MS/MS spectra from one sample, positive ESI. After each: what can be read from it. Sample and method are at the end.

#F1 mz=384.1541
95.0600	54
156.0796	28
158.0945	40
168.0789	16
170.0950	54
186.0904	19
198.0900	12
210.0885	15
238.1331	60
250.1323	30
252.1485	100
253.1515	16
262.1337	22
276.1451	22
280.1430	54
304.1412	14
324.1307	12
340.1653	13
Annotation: Reads as calcium adduct ion (CaC16H28N2O6+). tR 2.2 min.

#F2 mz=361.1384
103.0546	13	C8H7+
107.0465	18	C7H7O+
131.0475	36	C9H7O+
182.0960	12	C13H12N+
212.1041	35	C14H14NO+
228.0999	27	C14H14NO2+
254.1139	15	C16H16NO2+
256.0933	77	C15H14NO3+
257.0984	13
258.1098	46	C15H16NO3+
283.1096	21
284.0895	100	C16H14NO4+
285.0927	17
298.1061	21	C17H16NO4+
301.1185	12	C16H17N2O4+
308.0868	40	C18H14NO4+
326.1004	49	C18H16NO5+
359.1584	15
Annotation: Ion C18H21N2O6+, likely [M+H]+ of C18H20N2O6; structure open. A better scan would help confirm this. tR 2.6 min.

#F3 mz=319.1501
111.0548	4
132.0431	7	C8H6NO+
140.0801	4
150.0535	8	C8H8NO2+
151.0593	6	C6H7N4O+
187.0859	5	C11H11N2O+
231.0755	34	C12H11N2O3+
232.0785	4
233.1387	9	C12H17N4O+
257.1016	5	C13H13N4O2+
259.1172	35	C13H15N4O2+
260.1202	5
277.1282	100	C13H17N4O3+
278.1319	12
284.1128	17	C14H14N5O2+
302.1237	33	C14H16N5O3+
303.1267	5
319.1500	8	C14H19N6O3+ precursor
Annotation: Best ion formula, uncertain: C14H19N6O3+. A better scan would help confirm this. tR 1.9 min.

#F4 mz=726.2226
145.0251	1
163.0376	100	C9H7O3+
164.0414	12
165.0426	2
337.0924	1
355.1007	26	C16H19O9+
356.1040	4
374.0760	2
377.0822	29	C18H17O9+
378.0820	1
429.0706	1
585.1060	2
622.0276	1
Annotation: [2M+NH4]+ of C16H18O9; a weak lead is Chlorogenic Acid, O=C(C=Cc1ccc(O)c(O)c1)OC1CC(O)(C(=O)O)CC(O)C1O or something close to it. This ion alone may not settle the call. tR 2.1 min.

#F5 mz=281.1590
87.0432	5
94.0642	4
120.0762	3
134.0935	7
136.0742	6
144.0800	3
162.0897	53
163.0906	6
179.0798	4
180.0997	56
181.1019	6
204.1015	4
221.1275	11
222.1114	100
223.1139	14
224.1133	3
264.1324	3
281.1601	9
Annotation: Ranked ion formulas (unconfirmed): C13H21N4O3+ 0.88. The first would be C13H20N4O3 as [M+H]+. Assuming C13H21N4O3+: assigned ions: 222.1114 C12H16NO3+, 221.1275 C12H17N2O2+, 180.0997 C10H14NO2+, 179.0798 C9H11N2O2+, 162.0897 C10H12NO+, 136.0742 C8H10NO+, 134.0935 C9H12N+, 87.0432 C4H7O2+. tR 2.6 min.

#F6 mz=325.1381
112.1115	16	C7H14N+
123.0422	100	C7H7O2+
127.0373	7	C6H7O3+
129.1365	10	C7H17N2+
145.0731	9	C9H9N2+
147.0878	9
165.0551	14
175.0897	14
181.1322	17	C10H17N2O+
191.0799	82	C10H11N2O2+
192.0836	11
202.1217	11	C13H16NO+
208.0274	9
222.1110	76	C12H16NO3+
223.1138	7
237.1571	9	C13H21N2O2+
264.1221	8	C14H18NO4+
323.1936	10
Annotation: Best ion formula, uncertain: C15H21N2O6+. tR 2.7 min.
Ranked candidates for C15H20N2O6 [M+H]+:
- Quinoxalinedione + 2Methyl +, Cc1cc2[nH]c(=O)c(=O)n(CC(O)C(O)C(O)CO)c2cc1C 0.11
- other 0.89

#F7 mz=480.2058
85.0276	7	C4H5O2+
97.0270	6	C5H5O2+
115.0382	8	C5H7O3+
127.0371	7	C6H7O3+
133.0482	9	C5H9O4+
145.0478	14	C6H9O4+
151.0740	100	C9H11O2+
152.0771	7
165.0901	5	C10H13O2+
169.0833	4	C9H13O3+
193.0866	11
229.0826	4	C14H13O3+
247.0943	4
257.1297	5
277.1118	4
477.2111	7
478.1768	8
478.2159	9
Annotation: Best ion formula, uncertain: C20H34NO12+. tR 2.4 min.

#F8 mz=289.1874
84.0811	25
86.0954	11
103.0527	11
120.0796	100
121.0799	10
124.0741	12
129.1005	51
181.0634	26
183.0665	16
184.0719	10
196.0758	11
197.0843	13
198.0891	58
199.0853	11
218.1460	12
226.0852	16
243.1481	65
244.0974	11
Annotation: Low-mass fragments fit 86.0954 C5H12N+, 84.0811 C5H10N+. Commonly read as 84.0811 (lysine or pipecolate immonium), though other structures fit. tR 2.8 min.

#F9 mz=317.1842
103.0540	7	C8H7+
105.0691	100	C8H9+
123.0899	5	C7H11N2+
136.0965	11	C5H14NO3+
147.0887	7	C9H11N2+
150.0966	5
161.1083	7
163.0385	11	C9H7O3+
174.0834	5
178.1204	5	C11H16NO+
179.0825	6
198.0862	6
227.1529	34	C15H19N2+
228.1578	8
258.1329	5
272.0886	6
315.1364	5
317.1842	50	C18H25N2O3+ precursor
Annotation: Best ion formula, uncertain: C18H25N2O3+. tR 2.5 min.

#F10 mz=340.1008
103.0533	7	C8H7+
105.0687	9	C8H9+
120.0793	100	C8H10N+
123.0426	17	C7H7O2+
129.0156	8	C5H5O4+
136.0726	7
139.0012	10
144.0844	7
145.0272	12	C9H5O2+
149.0594	7	C9H9O2+
152.0923	9
166.0819	7
177.0568	6
207.0632	8	C11H11O4+
230.0807	22	C13H12NO3+
253.1542	14
258.0765	6	C14H12NO4+
281.1486	14
Annotation: [M+H]+ of C15H17NO8; a weak lead is O=C(O)CC(O)(CC(=O)O)C(=O)NC(Cc1ccccc1)C(=O)O or something close to it. Class: Carboxylic acids and derivatives. A better scan would help confirm this. tR 2.8 min.
Ranked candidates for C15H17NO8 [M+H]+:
- O=C(O)CC(O)(CC(=O)O)C(=O)NC(Cc1ccccc1)C(=O)O 0.33
- O=C(O)CC(O)(CC(=O)NC(Cc1ccccc1)C(=O)O)C(=O)O 0.20
- other 0.47

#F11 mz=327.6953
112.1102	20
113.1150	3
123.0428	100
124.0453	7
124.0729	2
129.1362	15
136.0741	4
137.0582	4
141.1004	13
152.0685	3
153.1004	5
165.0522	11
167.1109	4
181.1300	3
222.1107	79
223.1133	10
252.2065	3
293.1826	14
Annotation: Low-mass fragments fit 112.1102 C7H14N+. tR 2.6 min.

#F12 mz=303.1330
137.0669	3
182.0819	3
191.1134	3
195.0910	100	C13H11N2+
196.0932	14
206.0843	7
207.0894	14	C14H11N2+
208.0999	4
224.0924	5
225.1017	4	C14H13N2O+
241.0963	3
243.1473	3
267.1147	5
285.1216	23	C16H17N2O3+
286.1299	5
287.1272	3
301.1496	5
303.1319	11	C16H19N2O4+ precursor
Annotation: Tentatively Aspergillspin B, OCC(O)C(O)CC(O)c1nccc2c1[nH]c1ccccc12 (C16H18N2O4, [M+H]+). Class: Harmala alkaloids. tR 2.2 min.
Ranked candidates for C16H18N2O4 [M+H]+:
- Aspergillspin B, OCC(O)C(O)CC(O)c1nccc2c1[nH]c1ccccc12 0.61
- other 0.39

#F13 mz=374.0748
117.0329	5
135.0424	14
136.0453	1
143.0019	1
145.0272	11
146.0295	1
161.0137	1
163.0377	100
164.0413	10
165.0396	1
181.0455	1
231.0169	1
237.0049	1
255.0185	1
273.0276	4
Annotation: No annotation. tR 2.1 min.

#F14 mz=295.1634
81.0330	10	C5H5O+
91.0546	8	C7H7+
119.0476	33	C8H7O+
120.0801	7	C8H10N+
123.0428	10	C7H7O2+
127.0380	8	C6H7O3+
145.0270	7	C9H5O2+
147.0432	48	C9H7O2+
147.0887	9	C9H11N2+
149.1059	7	C9H13N2+
175.0373	100
176.0399	10
179.0684	9	C10H11O3+
205.1685	10	C13H21N2+
207.0632	66	C11H11O4+
208.0675	7
233.1290	7	C13H17N2O2+
239.1391	8	C12H19N2O3+
Annotation: The ion is C15H23N2O4+. tR 2.4 min.

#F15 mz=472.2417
123.0418	17
145.0306	8
163.0368	56	C9H7O3+
165.0551	10
220.0958	100	C12H14NO3+
221.0985	20
222.1107	72	C12H16NO3+
223.1133	14
236.1265	27	C13H18NO3+
293.1862	18
310.2107	48
311.2177	11
452.1819	8
469.1316	9
469.1976	11
469.2386	9
470.2214	17
472.2394	63	C25H34N3O6+ precursor
Annotation: Tentatively O=C(C=Cc1ccc(O)c(O)c1)NCCCNCCCCNC(=O)CCc1ccc(O)c(O)c1 (C25H33N3O6, [M+H]+). Class: Phenols. tR 2.8 min.
Ranked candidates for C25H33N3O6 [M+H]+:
- O=C(C=Cc1ccc(O)c(O)c1)NCCCNCCCCNC(=O)CCc1ccc(O)c(O)c1 0.59
- other 0.41

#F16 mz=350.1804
98.0597	17	C5H8NO+
132.0792	24	C9H10N+
134.0938	6	C9H12N+
160.0740	22	C10H10NO+
162.0897	7	C10H12NO+
163.0476	10
177.1037	5
184.0947	5	C9H14NO3+
188.0685	4	C11H10NO2+
205.0945	13	C11H13N2O2+
230.0929	6	C12H12N3O2+
245.1250	8
263.1360	9	C14H19N2O3+
273.1189	5	C15H17N2O3+
290.1478	32	C15H20N3O3+
291.1320	100	C15H19N2O4+
292.1347	15
350.1797	51	C16H24N5O4+ precursor
Annotation: Ion C16H24N5O4+, likely [M+H]+ of C16H23N5O4; structure open. tR 2.6 min.

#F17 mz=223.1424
95.0608	3
121.0753	8	C7H9N2+
122.0824	4
125.1069	5	C7H13N2+
133.0772	5
135.0888	6	C8H11N2+
137.1060	100	C8H13N2+
138.1081	6
147.0918	8	C9H11N2+
148.0968	3
149.1050	4	C9H13N2+
153.0982	4
159.0895	3
161.1049	9	C10H13N2+
163.1215	39	C10H15N2+
164.1254	7
179.1167	3
223.1424	54	C12H19N2O2+ precursor
Annotation: Best ion formula, uncertain: C12H19N2O2+. tR 2.4 min.

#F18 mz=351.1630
117.0312	5
127.0404	2
135.0431	16	C8H7O2+
135.0895	2
145.0276	13	C9H5O2+
150.1022	2
160.0732	2
163.0373	100	C9H7O3+
175.1208	3
177.0532	7	C10H9O3+
206.1076	2
236.1271	4
245.0934	2
252.1613	2
261.1243	4
321.1759	2
349.1793	5
351.1616	2	C16H23N4O5+ precursor
Annotation: Best ion formula, uncertain: C16H23N4O5+. tR 2.2 min.

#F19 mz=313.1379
108.0432	9	C6H6NO+
136.0381	10	C7H6NO2+
150.0523	11	C8H8NO2+
160.0375	9	C9H6NO2+
164.1058	40	C10H14NO+
180.1012	16	C10H14NO2+
189.1008	8	C11H13N2O+
208.0951	96	C11H14NO3+
209.0989	13
210.1101	27	C11H16NO3+
220.0955	9	C12H14NO3+
223.1068	12	C11H15N2O3+
235.1051	19	C12H15N2O3+
236.0894	100	C12H14NO4+
237.0939	12
250.1046	30	C13H16NO4+
260.0894	30	C14H14NO4+
278.1000	28	C14H16NO5+
Annotation: Ion C14H21N2O6+, likely [M+H]+ of C14H20N2O6; structure open. tR 2.6 min.

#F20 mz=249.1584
130.0603	5
133.0736	10	C8H9N2+
137.1056	6	C8H13N2+
147.0839	5
148.0358	8
150.0541	9	C8H8NO2+
175.0861	22	C10H11N2O+
176.0290	7
188.0971	5
191.0803	10	C10H11N2O2+
193.0606	33
193.0953	13	C10H13N2O2+
202.1101	5
203.1183	11	C12H15N2O+
231.1508	9
249.1586	100	C14H21N2O2+ precursor
Annotation: Best ion formula, uncertain: C14H21N2O2+. This ion alone may not settle the call. tR 2.3 min.

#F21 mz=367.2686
122.0571	7
123.0461	9
136.0603	100
137.0633	11
142.0292	9
204.1221	72
205.1259	19
222.1091	28
227.0876	7
240.0885	12
241.0957	7
242.1022	6
289.1158	35
290.1550	6
293.1859	7	C16H25N2O3+
307.1473	7
317.1136	11
365.1896	12
Annotation: Tentatively NCCCNCCCCNCCCNC(=O)CCc1ccc(O)c(O)c1 (C19H34N4O3, [M+H]+). A better scan would help confirm this. tR 2.3 min.
Ranked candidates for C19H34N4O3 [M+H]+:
- NCCCNCCCCNCCCNC(=O)CCc1ccc(O)c(O)c1 0.68
- other 0.32

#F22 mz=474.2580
123.0428	11	C7H7O2+ (piece *Cc1ccc(O)c(O)c1)
165.0532	11	C9H9O3+ (piece *C(=O)CCc1ccc(O)c(O)c1)
166.0565	1
222.1109	100	C12H16NO3+ (piece *CCCNC(=O)CCc1ccc(O)c(O)c1)
223.1140	14
224.1162	1
236.1265	10	C13H18NO3+ (piece *CCCCNC(=O)CCc1ccc(O)c(O)c1)
237.1299	2
293.1844	5
310.2104	3
456.2470	3
457.2328	4
458.2354	1
474.2579	60	C25H36N3O6+ precursor
Annotation: Likely Di-dihydrocaffeoyl spermidine, O=C(CCc1ccc(O)c(O)c1)NCCCCNCCCNC(=O)CCc1ccc(O)c(O)c1 (C25H35N3O6, [M+H]+). Class: Phenols. tR 2.7 min.
Ranked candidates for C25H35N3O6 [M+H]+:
- Di-dihydrocaffeoyl spermidine, O=C(CCc1ccc(O)c(O)c1)NCCCCNCCCNC(=O)CCc1ccc(O)c(O)c1 0.80
- NCCCCN(CCCNC(=O)CCc1ccc(O)c(O)c1)C(=O)CCc1ccc(O)c(O)c1 0.06
- NCCCNCCCCN(C(=O)CCc1ccc(O)c(O)c1)C(=O)CCc1ccc(O)c(O)c1 0.03
- NCCCN(CCCCNC(=O)CCc1ccc(O)c(O)c1)C(=O)CCc1ccc(O)c(O)c1 0.03
- other 0.08

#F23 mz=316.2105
81.0709	13	C6H9+
84.0793	14	C5H10N+
95.0844	9	C7H11+
102.0902	100	C5H12NO+
103.0525	9	C8H7+
115.0364	15	C5H7O3+
121.0633	42	C8H9O+
122.0665	5
123.1153	31	C9H15+
128.1058	14	C7H14NO+
144.0772	4
167.0141	4
184.1673	6	C11H22NO+
195.1095	8
238.1418	4
277.1248	4
314.1771	5
316.2106	22	C16H30NO5+ precursor
Annotation: Ion C16H30NO5+, likely [M+H]+ of C16H29NO5; structure open. A better scan would help confirm this. tR 2.3 min.
Ranked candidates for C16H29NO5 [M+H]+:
- COC(=O)CCC(=O)OCCN1C(C)(C)CC(O)CC1(C)C 0.09
- CC1(C)CC(OC(=O)CCCC(=O)O)CC(C)(C)N1CCO (in silico) 0.03
- other 0.88

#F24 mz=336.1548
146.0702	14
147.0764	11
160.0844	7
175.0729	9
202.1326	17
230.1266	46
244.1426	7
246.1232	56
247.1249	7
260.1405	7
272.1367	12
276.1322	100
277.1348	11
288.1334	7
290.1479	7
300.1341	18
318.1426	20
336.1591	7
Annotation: Precursor loses H2O to 318.1426, 2 H2O to 300.1341, C2H4O2 to 276.1322, CH2O2 + H2O to 272.1367. Ranked ion formulas (unconfirmed): C16H22N3O5+ 0.79. The first would be C16H21N3O5 as [M+H]+. Assuming C16H22N3O5+: assigned ions: 318.1426 C16H20N3O4+, 300.1341 C16H18N3O3+, 290.1479 C15H20N3O3+, 288.1334 C15H18N3O3+, 276.1322 C14H18N3O3+, 272.1367 C15H18N3O2+, 246.1232 C13H16N3O2+, 244.1426 C14H18N3O+, 230.1266 C13H16N3O+, 202.1326 C12H16N3+, 175.0729 C11H11O2+, 160.0844 C9H10N3+, 147.0764 C5H11N2O3+, 146.0702 C8H8N3+. tR 2.3 min.

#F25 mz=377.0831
124.9893	11
135.0429	36	C8H7O2+
143.0011	9
144.0784	13
145.0266	15
163.0370	92
164.0410	35
165.0440	16
185.0162	8
197.0385	18
215.0527	23
231.0182	11
237.0095	8
255.0151	8
273.0280	15
359.0737	15	C16H16NaO8+
375.1857	7
377.0840	100	C16H18NaO9+ precursor
Annotation: Tentatively Chlorogenic Acid, O=C(C=Cc1ccc(O)c(O)c1)OC1CC(O)(C(=O)O)CC(O)C1O (C16H18O9, [M+Na]+). tR 2.0 min.
Ranked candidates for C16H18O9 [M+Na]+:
- Chlorogenic Acid, O=C(C=Cc1ccc(O)c(O)c1)OC1CC(O)(C(=O)O)CC(O)C1O 0.54
- Cryptochlorogenic acid, O=C(C=Cc1ccc(O)c(O)c1)OC1C(O)CC(O)(C(=O)O)CC1O 0.13
- 1-Caffeoylquinic acid, O=C(C=Cc1ccc(O)c(O)c1)OC1(C(=O)O)CC(O)C(O)C(O)C1 0.05
- other 0.28

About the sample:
Sample origin: Solanum tuberosum
Instrument: maXis
Study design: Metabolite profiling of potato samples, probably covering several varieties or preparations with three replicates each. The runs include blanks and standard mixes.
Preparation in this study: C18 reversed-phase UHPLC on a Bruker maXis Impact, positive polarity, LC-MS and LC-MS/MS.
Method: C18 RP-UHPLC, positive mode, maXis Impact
Dataset: Food potato 2018
